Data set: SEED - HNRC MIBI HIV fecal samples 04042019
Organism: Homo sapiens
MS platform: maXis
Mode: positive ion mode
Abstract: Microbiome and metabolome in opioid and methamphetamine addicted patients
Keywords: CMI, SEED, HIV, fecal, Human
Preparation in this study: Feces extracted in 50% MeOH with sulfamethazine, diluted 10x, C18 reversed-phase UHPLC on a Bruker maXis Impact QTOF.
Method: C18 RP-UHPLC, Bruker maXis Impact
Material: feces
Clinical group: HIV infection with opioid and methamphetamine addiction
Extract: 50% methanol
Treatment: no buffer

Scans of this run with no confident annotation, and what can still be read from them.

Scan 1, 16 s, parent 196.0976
80.0514,6 81.0586,5 83.0575,5
94.0662,16(C6H8N+) 94.9970,5 96.0443,100(C5H6NO+)
97.0372,6 101.0602,9(C5H9O2+ loss of C5H5NO) 106.0651,5(C7H8N+ loss of C3H6O3)
107.0737,9 108.0723,8 109.0765,11
110.0721,8 110.0976,11(C7H12N+ loss of C3H2O3) 121.0760,12
122.0612,9(C7H8NO+ loss of C3H6O2) 122.0827,14 123.0932,15
134.0675,5 134.0966,5(C9H12N+ loss of CH2O3) 135.0452,5(C8H7O2+ loss of C2H7NO)
135.0608,6 135.0913,9 136.0745,8
136.1103,23 137.1092,15 147.0929,8
149.0742,5 149.1080,7 151.0505,5
151.0870,5 153.0987,5 166.1084,5
179.1384,5 194.1659,6 196.0972,19(C10H14NO3+ (precursor))
Annotation: Ion formula probably C10H14NO3+. (p = 0.54)

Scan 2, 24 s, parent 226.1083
83.0495,5(C5H7O+) 91.0536,5(C7H7+) 100.0772,3
101.0584,6 106.0652,6(C7H8N+) 107.0489,6(C7H7O+)
108.0449,30(C6H6NO+) 110.0614,3 116.0497,22(C8H6N+)
120.0827,6 123.0824,4 124.0895,4
125.0727,5 126.0557,6(C6H8NO2+) 126.0912,3
127.0868,4 132.0450,4(C8H6NO+ loss of C3H10O3) 133.0531,5
134.0609,21(C8H8NO+ loss of C3H8O3) 136.0426,4 136.0734,5
137.1065,4 144.0453,39(C9H6NO+ loss of C2H10O3) 162.0558,100(C9H8NO2+ loss of C2H8O2)
162.0928,6 163.0580,10 164.0348,11(C8H6NO3+ loss of C3H10O)
180.1099,4 181.0988,3 182.1153,3
183.1136,3 206.0442,3 206.0901,3
208.0968,4 209.1306,4 224.1302,4
Annotation: Ion C11H16NO4+, likely [M+H]+ of C11H15NO4; structure open. (p = 0.76)

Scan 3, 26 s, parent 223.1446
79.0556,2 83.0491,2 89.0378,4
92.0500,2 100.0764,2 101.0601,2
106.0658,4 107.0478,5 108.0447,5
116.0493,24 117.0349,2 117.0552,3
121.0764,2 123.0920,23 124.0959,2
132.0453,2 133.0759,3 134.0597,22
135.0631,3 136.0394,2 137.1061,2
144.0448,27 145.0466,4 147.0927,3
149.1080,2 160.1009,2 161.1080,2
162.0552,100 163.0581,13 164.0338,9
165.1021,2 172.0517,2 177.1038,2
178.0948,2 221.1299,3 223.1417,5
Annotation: Ion formula probably C12H19N2O2+. This ion alone may not settle the call. Much of the strong signal is not assigned to this ion.

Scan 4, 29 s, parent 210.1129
70.0661,5(C4H8N+) 72.0816,4(C4H10N+) 96.0816,6(C6H10N+)
101.0620,6 103.0546,6(C8H7+) 108.0451,4(C6H6NO+)
108.0805,6(C7H10N+) 109.0757,4 110.0606,100(C6H8NO+)
111.0587,5 117.0572,4 120.0794,9
124.0519,12(C7H8O2+•) 126.0906,7(C7H12NO+ loss of C4H4O2) 128.0623,5
133.0592,5 137.1064,4 139.0735,9
140.0819,7 146.0619,5 148.0395,6(C8H6NO2+ loss of C3H10O)
149.1098,5 150.0914,4(C9H12NO+ loss of C2H4O2) 150.1069,4
151.0871,4 152.0347,5(C7H6NO3+ loss of C4H10) 152.0602,10
152.0819,20 153.0829,5 156.9707,4
163.1241,8 164.1076,10(C10H14NO+ loss of CH2O2) 167.1174,7
175.1234,5 193.1360,7 210.1151,9(C11H16NO3+ (precursor))
Annotation: Ion C11H16NO3+, likely [M+H]+ of C11H15NO3; structure open. (p = 0.80)

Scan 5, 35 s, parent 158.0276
70.9944,3 85.0115,4 100.0757,11
112.0215,33(C5H6NS+ loss of CH2O2) 113.0055,4 113.0296,100
114.0309,4 115.0235,5 140.0159,7(C6H6NOS+ loss of H2O)
158.0259,34(C6H8NO2S+ (precursor))
Annotation: Likely Cc1ncsc1CC(=O)O (C6H7NO2S, [M+H]+). (p = 0.74).
Chance of each structure for C6H7NO2S [M+H]+: Cc1ncsc1CC(=O)O: 0.74; not listed: 0.26

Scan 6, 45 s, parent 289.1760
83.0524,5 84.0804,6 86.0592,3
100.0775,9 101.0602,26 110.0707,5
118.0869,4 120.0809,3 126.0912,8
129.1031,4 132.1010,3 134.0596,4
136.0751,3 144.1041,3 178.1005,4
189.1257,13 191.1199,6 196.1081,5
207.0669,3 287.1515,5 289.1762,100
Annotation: Ion formula probably C13H25N2O5+. This scan alone may not settle the call.

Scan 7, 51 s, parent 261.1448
69.0695,5(C5H9+) 84.0446,23(C4H6NO+) 86.0959,24(C5H12N+)
95.0569,4 100.0764,9(C5H10NO+) 109.0320,7
123.0918,25(C7H11N2+) 130.0496,11(C5H8NO3+) 131.0450,4
132.1027,11(C6H14NO2+) 138.0544,5(C7H8NO2+) 147.0908,3
155.0400,4 163.0488,5 163.0862,5(C9H11N2O+ loss of C2H10O4)
165.1023,100(C9H13N2O+ loss of C2H8O4) 170.1139,3 198.1143,6
202.0264,3 205.0627,4 215.0834,4
216.0350,4 229.0506,11 243.1238,9
244.1254,3
Annotation: Likely gamma-Glutamylleucine, CC(C)CC(NC(=O)CCC(N)C(=O)O)C(=O)O or a close isomer (C11H20N2O5, [M+H]+). Likely class: Carboxylic acids and derivatives. This scan alone may not settle the call. (p = 0.84).
Chance of each structure for C11H20N2O5 [M+H]+: gamma-Glutamylleucine, CC(C)CC(NC(=O)CCC(N)C(=O)O)C(=O)O: 0.43; gamma-Glu-Ile, CCC(C)C(NC(=O)CCC(N)C(=O)O)C(=O)O: 0.04; CC(C)CC(NC(CCC(N)=O)C(=O)O)C(=O)O: 0.03; Glu-Leu, CC(C)CC(NC(=O)C(N)CCC(=O)O)C(=O)O: 0.03; not listed: 0.47

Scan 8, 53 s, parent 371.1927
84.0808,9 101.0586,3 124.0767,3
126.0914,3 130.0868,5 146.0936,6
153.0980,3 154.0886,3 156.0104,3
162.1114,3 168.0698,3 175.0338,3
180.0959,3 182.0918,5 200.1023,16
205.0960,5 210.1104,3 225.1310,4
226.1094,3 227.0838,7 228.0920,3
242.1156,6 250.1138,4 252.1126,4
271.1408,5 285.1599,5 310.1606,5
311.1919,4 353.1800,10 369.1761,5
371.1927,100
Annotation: Fragments with one fitting formula: 130.0868 C6H12NO2+, 126.0914 C7H12NO+, 124.0767 C7H10NO+, 84.0808 C5H10N+.

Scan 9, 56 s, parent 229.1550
70.0645,12(C4H8N+) 86.0960,24(C5H12N+) 91.0533,5
109.0650,4 116.0707,46(C5H10NO2+) 131.0849,7(C10H11+ loss of CH10N2O3)
133.0755,6(C8H9N2+ loss of C3H12O3) 138.1246,5 142.0986,4
146.0692,6 159.0443,4 166.1225,69(C10H16NO+ loss of CH5NO2)
167.1256,5 184.1337,100(C10H18NO2+ loss of CH3NO) 185.1368,11
200.0504,4 213.0576,6
Annotation: Ion C11H21N2O3+, likely [M+H]+ of C11H20N2O3; structure open. Likely class: Carboxylic acids and derivatives. (p = 0.86)

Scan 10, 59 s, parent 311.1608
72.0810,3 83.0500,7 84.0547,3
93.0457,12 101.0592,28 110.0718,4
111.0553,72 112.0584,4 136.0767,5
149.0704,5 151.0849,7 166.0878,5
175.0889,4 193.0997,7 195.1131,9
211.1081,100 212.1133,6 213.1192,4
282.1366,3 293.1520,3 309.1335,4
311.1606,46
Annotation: Fragments with one fitting formula: 111.0553 C5H7N2O+, 83.0500 C5H7O+.

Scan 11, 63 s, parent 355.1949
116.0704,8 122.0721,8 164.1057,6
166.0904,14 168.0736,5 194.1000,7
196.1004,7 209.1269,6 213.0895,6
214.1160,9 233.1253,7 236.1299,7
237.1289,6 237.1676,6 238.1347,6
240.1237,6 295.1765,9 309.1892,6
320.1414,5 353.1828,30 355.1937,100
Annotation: Mass differences fit CH2O2 to 309.1892. Fragments with one fitting formula: 116.0704 C5H10NO2+.

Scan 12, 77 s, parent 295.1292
84.0441,12(C4H6NO+) 91.0555,9 97.0773,12
101.0612,5 103.0547,6(C8H7+) 119.0494,8(C8H7O+)
120.0810,100(C8H10N+) 136.0752,20(C8H10NO+) 144.0820,11(C10H10N+)
161.1083,5(C10H13N2+) 166.0855,14 180.0496,8
185.1109,5 186.0916,14(C12H12NO+) 197.1284,36(C10H17N2O2+ loss of C4H2O3)
198.1349,6 232.0932,6 234.1193,6
293.1512,8
Annotation: [M+H]+ of C14H18N2O5; a weak lead is Glutamylphenylalanine, NC(CCC(=O)NC(Cc1ccccc1)C(=O)O)C(=O)O or something close to it. Likely class: Carboxylic acids and derivatives. (p = 0.58).
Chance of each structure for C14H18N2O5 [M+H]+: Glutamylphenylalanine, NC(CCC(=O)NC(Cc1ccccc1)C(=O)O)C(=O)O: 0.34; not listed: 0.66

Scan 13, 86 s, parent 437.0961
162.0555,12(C9H8NO2+) 163.0601,2 208.0632,4
209.0639,1 230.0425,100(C10H9NNaO4+) 231.0469,11
232.0499,2 246.0097,4 264.0178,5
282.0246,2
Annotation: Ion formula probably C20H18N2NaO8+. (p = 0.87)

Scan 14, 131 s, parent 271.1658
83.0475,2 94.0676,5 96.0848,2
98.0962,5(C6H12N+) 100.0763,5(C5H10NO+) 101.0620,4
108.0826,3 126.0918,6(C7H12NO+) 136.0769,18(C8H10NO+)
137.0806,3 138.0913,3(C8H12NO+) 144.1003,5
152.0710,6(C8H10NO2+) 153.1042,4 154.0866,10(C8H12NO2+)
156.1041,2 171.1129,9(C8H15N2O2+) 172.1178,2
271.1658,100(C13H23N2O4+ (precursor))
Annotation: Ion formula probably C13H23N2O4+. This ion alone may not settle the call. (p = 0.82)

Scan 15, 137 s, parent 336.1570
86.0977,6 94.0650,7(C6H8N+) 101.0608,9(C5H9O2+)
146.0607,8(C9H8NO+) 153.1021,5 155.0397,5
180.1023,100(C10H14NO2+) 182.1076,5 189.0701,5
235.1183,10 239.1399,8(C15H20NaO+ loss of C4H3NO2) 318.1538,6
319.1692,6
Annotation: Ion formula probably C19H23NNaO3+. This ion alone may not settle the call. (p = 0.53)

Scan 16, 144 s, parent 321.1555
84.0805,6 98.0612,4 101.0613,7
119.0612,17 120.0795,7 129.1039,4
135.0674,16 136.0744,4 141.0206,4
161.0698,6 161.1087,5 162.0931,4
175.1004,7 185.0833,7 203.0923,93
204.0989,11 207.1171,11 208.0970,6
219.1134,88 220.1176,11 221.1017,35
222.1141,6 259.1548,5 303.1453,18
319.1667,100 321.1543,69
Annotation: Mass differences fit H2O to 303.1453. Fragments with one fitting formula: 119.0612 C7H7N2+, 84.0805 C5H10N+.
